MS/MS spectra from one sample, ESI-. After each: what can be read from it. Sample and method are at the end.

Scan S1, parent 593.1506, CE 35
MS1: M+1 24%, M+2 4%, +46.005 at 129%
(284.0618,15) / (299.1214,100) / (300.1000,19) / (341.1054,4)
Tentative composition C27H29O15-. A better scan would help confirm this. Much of the strong signal is not assigned to this ion. Elutes at 2786 s.

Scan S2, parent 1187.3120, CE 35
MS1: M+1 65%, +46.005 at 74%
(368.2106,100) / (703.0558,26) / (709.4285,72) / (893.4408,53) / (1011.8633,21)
Tentative composition C54H59O30-. A better scan would help confirm this. Much of the strong signal is not assigned to this ion. Elutes at 2786 s.

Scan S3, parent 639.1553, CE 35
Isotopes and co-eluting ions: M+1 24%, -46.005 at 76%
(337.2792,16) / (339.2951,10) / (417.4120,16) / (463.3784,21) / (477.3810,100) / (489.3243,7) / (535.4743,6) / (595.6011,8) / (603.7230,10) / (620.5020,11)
Tentative composition C28H31O17-. A better scan would help confirm this. Much of the strong signal is not assigned to this ion. Elutes at 2787 s.

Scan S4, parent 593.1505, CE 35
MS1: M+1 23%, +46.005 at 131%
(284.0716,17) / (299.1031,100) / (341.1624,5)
Composition C27H29O15-; not identified further. A better scan would help confirm this. Much of the strong signal is not assigned to this ion. Elutes at 2788 s.

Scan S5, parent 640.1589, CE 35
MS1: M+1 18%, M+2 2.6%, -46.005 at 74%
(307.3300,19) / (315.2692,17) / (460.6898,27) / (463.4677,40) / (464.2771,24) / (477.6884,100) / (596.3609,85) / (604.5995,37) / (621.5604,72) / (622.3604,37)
Tentative composition C28H31O17-. What was isolated is the M+1 isotope of that ion. Elutes at 2789 s.

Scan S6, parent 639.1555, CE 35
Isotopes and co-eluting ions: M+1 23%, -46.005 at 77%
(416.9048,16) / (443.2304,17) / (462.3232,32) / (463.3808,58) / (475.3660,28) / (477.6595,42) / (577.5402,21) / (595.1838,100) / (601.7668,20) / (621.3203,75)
Tentative composition C28H31O17-. Much of the strong signal is not assigned to this ion. Elutes at 2789 s.

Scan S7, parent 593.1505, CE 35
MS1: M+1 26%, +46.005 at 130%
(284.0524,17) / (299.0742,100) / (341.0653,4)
Composition C27H29O15-; not identified further. A better scan would help confirm this. Elutes at 2790 s.

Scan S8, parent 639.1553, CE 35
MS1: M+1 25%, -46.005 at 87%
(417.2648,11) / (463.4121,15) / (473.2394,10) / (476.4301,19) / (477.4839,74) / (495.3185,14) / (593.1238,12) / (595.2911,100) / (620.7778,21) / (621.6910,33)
Tentative composition C28H31O17-. A better scan would help confirm this. Much of the strong signal is not assigned to this ion. Elutes at 2792 s.

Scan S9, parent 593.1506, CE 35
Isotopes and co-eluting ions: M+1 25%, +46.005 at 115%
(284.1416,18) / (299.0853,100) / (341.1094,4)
Tentative composition C27H29O15-. Elutes at 2792 s.

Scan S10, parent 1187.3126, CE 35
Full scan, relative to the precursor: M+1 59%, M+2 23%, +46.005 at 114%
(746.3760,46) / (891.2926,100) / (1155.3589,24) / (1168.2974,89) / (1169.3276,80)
Tentative composition C54H59O30-. Another ion of the same compound would help confirm this. Elutes at 2793 s.

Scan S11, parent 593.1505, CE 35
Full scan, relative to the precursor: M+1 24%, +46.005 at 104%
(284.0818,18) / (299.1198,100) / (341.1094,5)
Tentative composition C27H29O15-. A better scan would help confirm this. Much of the strong signal is not assigned to this ion. Elutes at 2794 s.

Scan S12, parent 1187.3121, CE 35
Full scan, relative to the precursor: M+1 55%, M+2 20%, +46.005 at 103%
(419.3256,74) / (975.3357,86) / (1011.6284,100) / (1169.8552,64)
Tentative composition C54H59O30-. Another ion of the same compound would help confirm this. Much of the strong signal is not assigned to this ion. Elutes at 2795 s.

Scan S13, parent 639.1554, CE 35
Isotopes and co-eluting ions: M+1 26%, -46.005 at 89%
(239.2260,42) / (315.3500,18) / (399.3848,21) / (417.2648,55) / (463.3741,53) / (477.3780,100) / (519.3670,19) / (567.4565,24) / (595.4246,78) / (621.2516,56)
Tentative composition C28H31O17-. Much of the strong signal is not assigned to this ion. Elutes at 2796 s.

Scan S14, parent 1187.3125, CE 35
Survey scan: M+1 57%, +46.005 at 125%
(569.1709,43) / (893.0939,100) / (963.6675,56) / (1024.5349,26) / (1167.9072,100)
Tentative composition C54H59O30-. Another ion of the same compound would help confirm this. Much of the strong signal is not assigned to this ion. Elutes at 2797 s.

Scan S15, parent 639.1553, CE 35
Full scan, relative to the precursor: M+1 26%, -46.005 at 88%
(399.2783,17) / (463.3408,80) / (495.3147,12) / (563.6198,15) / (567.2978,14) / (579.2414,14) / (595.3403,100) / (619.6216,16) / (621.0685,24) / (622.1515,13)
Tentative composition C28H31O17-. Much of the strong signal is not assigned to this ion. Elutes at 2798 s.

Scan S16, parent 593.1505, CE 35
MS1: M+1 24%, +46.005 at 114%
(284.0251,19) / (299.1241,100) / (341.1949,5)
Tentative composition C27H29O15-. A better scan would help confirm this. Much of the strong signal is not assigned to this ion. Elutes at 2799 s.

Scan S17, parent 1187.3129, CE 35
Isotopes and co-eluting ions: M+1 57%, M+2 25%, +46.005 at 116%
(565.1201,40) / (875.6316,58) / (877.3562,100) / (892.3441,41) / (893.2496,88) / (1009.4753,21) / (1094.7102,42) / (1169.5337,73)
Tentative composition C54H59O30-. Another ion of the same compound would help confirm this. Much of the strong signal is not assigned to this ion. Elutes at 2799 s.

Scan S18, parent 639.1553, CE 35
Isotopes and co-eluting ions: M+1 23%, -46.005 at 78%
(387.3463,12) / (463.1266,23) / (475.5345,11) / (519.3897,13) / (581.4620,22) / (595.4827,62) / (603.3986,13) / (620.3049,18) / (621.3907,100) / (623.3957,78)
Tentative composition C28H31O17-. Much of the strong signal is not assigned to this ion. Elutes at 2801 s.

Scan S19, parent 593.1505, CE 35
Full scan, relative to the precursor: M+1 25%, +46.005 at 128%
(284.0330,19) C15H8O6-• / (299.1137,100) C14H19O7- / (341.1084,4) C12H21O11-
[M-H]- of C27H30O15; a weak lead is kaempferol-3-O-rutinoside, CC1OC(OCC2OC(Oc3c(-c4ccc(O)cc4)oc4cc(O)cc(O)c4c3=O)C(O)C(O)C2O)C(O)C(O)C1O or something close to it. Elutes at 2801 s.

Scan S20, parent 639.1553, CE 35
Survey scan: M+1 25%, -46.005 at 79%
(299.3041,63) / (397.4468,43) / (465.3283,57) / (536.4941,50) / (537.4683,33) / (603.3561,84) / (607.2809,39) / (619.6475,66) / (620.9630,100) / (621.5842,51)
Tentative composition C28H31O17-. Much of the strong signal is not assigned to this ion. Elutes at 2803 s.

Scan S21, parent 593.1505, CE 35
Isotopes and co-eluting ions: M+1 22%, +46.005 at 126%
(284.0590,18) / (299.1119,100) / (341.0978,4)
Tentative composition C27H29O15-. A better scan would help confirm this. Elutes at 2803 s.

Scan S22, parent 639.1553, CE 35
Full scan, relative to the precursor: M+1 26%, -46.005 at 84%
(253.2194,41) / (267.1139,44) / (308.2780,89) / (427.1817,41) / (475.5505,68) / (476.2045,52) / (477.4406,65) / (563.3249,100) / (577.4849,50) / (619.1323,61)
Tentative composition C28H31O17-. Much of the strong signal is not assigned to this ion. Elutes at 2805 s.

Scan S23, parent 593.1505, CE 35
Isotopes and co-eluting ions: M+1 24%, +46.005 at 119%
(284.1192,17) / (299.1130,100) C14H19O7-
Composition C27H29O15-; not identified further. A better scan would help confirm this. Elutes at 2805 s.

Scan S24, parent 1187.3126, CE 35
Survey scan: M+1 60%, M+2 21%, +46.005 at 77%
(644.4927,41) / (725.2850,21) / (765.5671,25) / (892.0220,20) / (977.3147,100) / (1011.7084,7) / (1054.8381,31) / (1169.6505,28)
Tentative composition C54H59O30-. Another ion of the same compound would help confirm this. Much of the strong signal is not assigned to this ion. Elutes at 2806 s.

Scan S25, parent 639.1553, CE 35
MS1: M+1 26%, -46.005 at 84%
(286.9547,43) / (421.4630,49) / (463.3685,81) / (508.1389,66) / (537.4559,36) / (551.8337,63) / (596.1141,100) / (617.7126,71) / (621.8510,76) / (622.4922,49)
Tentative composition C28H31O17-. A better scan would help confirm this. Much of the strong signal is not assigned to this ion. Elutes at 2806 s.

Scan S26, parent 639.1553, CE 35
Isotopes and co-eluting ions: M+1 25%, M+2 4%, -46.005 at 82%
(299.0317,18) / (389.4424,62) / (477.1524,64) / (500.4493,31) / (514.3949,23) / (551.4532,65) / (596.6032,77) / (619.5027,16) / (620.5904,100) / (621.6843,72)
Tentative composition C28H31O17-. A better scan would help confirm this. Much of the strong signal is not assigned to this ion. Elutes at 2807 s.

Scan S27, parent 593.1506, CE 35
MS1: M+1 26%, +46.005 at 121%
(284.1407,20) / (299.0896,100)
Composition C27H29O15-; not identified further. A better scan would help confirm this. Elutes at 2808 s.

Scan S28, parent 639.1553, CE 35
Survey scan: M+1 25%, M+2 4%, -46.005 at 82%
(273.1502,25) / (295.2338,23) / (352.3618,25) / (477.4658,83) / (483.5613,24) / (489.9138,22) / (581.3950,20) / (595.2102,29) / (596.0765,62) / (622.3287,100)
Tentative composition C28H31O17-. Much of the strong signal is not assigned to this ion. Elutes at 2808 s.

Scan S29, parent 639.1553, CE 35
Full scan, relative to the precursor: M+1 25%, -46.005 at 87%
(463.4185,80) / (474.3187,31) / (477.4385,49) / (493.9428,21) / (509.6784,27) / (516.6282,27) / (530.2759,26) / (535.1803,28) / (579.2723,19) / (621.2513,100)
Tentative composition C28H31O17-. A better scan would help confirm this. Much of the strong signal is not assigned to this ion. Elutes at 2809 s.

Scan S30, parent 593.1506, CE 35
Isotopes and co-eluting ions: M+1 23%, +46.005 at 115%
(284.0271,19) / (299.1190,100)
Composition C27H29O15-; not identified further. A better scan would help confirm this. Much of the strong signal is not assigned to this ion. Elutes at 2810 s.

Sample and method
Listed for the study as a whole: Petroselinum crispum, blank sample
Mass spectrometer: LTQ-FT (Thermo Fisher Scientific)
Run details: organism: Petroselinum crispum; cultivar: Paramount; treatment: cultivation shelf grown
Title: LC-MS analysis of parsley
